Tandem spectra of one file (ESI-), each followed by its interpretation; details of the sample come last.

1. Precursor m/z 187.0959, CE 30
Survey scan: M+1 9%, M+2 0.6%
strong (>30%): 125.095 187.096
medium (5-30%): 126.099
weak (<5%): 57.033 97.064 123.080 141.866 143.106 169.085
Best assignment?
Tentative composition C9H15O4-. A better scan would help confirm this. Some main peaks are unassigned, so the spectrum may be mixed. RT = 9.5 min

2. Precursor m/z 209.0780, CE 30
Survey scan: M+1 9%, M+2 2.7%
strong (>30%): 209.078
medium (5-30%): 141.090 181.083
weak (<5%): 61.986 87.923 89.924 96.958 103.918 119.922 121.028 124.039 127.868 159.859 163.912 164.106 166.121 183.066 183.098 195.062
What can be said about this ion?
Mass differences fit CO to 181.083. Tentative composition C9H14NaO4-. This ion alone may not settle the call. RT = 9.5 min

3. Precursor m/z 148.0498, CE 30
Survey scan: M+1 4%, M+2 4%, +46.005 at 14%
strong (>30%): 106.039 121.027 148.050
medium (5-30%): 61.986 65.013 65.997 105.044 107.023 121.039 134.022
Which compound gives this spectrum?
Mass differences fit HCN to 121.039, C2H2O to 106.039, HNCO to 105.044. No formula scored well. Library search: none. RT = 9.6 min

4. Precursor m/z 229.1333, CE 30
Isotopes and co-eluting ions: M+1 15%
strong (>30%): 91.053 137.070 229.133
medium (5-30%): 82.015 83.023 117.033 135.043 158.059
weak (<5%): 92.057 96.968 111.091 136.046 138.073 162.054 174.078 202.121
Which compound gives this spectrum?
The ion is C14H17N2O-. A better scan would help confirm this. Some main peaks are unassigned, so the spectrum may be mixed. RT = 9.5 min

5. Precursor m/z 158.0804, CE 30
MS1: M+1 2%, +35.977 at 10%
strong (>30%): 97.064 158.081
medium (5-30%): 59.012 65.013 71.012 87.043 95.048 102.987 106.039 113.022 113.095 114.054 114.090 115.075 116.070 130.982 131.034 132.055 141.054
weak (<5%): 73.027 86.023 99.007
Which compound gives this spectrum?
Mass differences fit C2H2O to 116.070, HNCO to 115.075, CO2 to 114.090. No formula scored well. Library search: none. RT = 9.7 min

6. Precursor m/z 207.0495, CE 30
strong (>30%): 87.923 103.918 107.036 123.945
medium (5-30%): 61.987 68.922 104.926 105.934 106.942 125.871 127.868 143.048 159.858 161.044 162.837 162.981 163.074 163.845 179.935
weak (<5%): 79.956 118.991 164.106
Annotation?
Reads as inorganic or metal-containing ion. Confidence 0.80. The spectrum may be mixed. RT = 9.8 min

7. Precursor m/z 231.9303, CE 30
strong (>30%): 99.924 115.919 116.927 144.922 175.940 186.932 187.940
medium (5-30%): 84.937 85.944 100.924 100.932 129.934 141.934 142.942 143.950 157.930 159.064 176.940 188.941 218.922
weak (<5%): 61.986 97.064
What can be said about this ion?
Reads as inorganic or metal-containing ion. Confidence 0.80. RT = 9.7 min

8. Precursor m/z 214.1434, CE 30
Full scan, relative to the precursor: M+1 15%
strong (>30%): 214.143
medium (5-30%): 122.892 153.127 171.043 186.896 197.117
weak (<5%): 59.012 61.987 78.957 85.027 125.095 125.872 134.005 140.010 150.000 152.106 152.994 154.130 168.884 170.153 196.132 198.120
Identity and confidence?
Mass differences fit NH3 to 197.117, H2O to 196.132. Likely formula C11H21NO3 ([M-H]-, ion C11H20NO3-). Confidence 0.74. RT = 9.6 min

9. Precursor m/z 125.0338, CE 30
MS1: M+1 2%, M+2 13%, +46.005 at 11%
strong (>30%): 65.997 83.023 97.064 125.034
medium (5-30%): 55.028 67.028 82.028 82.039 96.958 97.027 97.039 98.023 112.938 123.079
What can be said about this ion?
Mass differences fit HCN to 98.023, C2H2O to 83.023, HNCO to 82.028. No formula scored well. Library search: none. RT = 9.5 min

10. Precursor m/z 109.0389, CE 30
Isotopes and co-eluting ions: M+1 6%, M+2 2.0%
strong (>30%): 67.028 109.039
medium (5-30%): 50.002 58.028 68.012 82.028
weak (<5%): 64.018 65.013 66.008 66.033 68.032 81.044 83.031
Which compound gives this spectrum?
Mass differences fit HCN to 82.028, C2H2O to 67.028. No formula scored well. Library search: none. RT = 9.6 min

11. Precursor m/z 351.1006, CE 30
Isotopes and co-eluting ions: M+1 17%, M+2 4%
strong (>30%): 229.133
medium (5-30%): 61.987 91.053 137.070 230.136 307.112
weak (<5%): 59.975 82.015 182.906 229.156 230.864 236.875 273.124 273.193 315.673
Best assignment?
[M-H]- of C16H20N2O5S; best candidate, uncertain: Benzylpenicilloic acid, CC1(C)SC(C(NC(=O)Cc2ccccc2)C(=O)O)NC1C(=O)O. Likely class: Carboxylic acids and derivatives. Confidence 0.68. RT = 9.5 min.
Ranked candidates for C16H20N2O5S [M-H]-: Benzylpenicilloic acid, CC1(C)SC(C(NC(=O)Cc2ccccc2)C(=O)O)NC1C(=O)O (0.68); CC1(C)C(C(=O)O)N2C(=O)C(NC(=O)Cc3ccccc3)C2[SH]1O (0.08); other (0.24)

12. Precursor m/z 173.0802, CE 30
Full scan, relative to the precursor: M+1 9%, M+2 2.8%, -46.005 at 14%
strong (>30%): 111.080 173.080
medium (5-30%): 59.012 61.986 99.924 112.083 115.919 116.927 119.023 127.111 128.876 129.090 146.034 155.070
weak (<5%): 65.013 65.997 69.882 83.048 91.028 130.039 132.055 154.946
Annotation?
Mass differences fit CO2 to 129.090. The ion is C8H13O4-. Some main peaks are unassigned, so the spectrum may be mixed. RT = 9.5 min

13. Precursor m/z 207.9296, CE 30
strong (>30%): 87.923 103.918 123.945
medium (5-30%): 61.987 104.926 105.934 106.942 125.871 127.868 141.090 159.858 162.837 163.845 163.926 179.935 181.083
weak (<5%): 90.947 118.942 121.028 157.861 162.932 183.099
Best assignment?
Reads as inorganic or metal-containing ion. Confidence 0.80. RT = 9.5 min

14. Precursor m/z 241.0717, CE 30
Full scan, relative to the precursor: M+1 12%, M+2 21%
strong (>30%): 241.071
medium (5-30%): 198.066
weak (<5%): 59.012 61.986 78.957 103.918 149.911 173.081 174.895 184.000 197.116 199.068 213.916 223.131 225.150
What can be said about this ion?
Mass differences fit HNCO to 198.066. [M-H]- of C12H10N4O2; best candidate, uncertain: lumichrome, Cc1cc2nc3[nH]c(=O)[nH]c(=O)c3nc2cc1C. Confidence 0.58. RT = 9.5 min.
Ranked candidates for C12H10N4O2 [M-H]-: lumichrome, Cc1cc2nc3[nH]c(=O)[nH]c(=O)c3nc2cc1C (0.58); other (0.42)

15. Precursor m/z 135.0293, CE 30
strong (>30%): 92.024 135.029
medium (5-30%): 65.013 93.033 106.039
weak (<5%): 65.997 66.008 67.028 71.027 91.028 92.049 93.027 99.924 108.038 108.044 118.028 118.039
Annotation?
Tentative composition C4H7O5-. Possibly formed in the source. The spectrum may be mixed. RT = 9.8 min

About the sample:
Organism or sample type: Homo sapiens
Study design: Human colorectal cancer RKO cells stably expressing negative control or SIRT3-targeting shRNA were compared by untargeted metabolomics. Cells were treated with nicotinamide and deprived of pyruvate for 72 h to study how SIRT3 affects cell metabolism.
Run details: treatment: nicotinamide 10 mM for 6 h, then pyruvate deprivation; method: negative mode, HSS T3 reversed phase; strain: RKO; time: 72 h pyruvate deprivation; material: colorectal cancer cells; genotype: wild type (negative control shRNA)
Study: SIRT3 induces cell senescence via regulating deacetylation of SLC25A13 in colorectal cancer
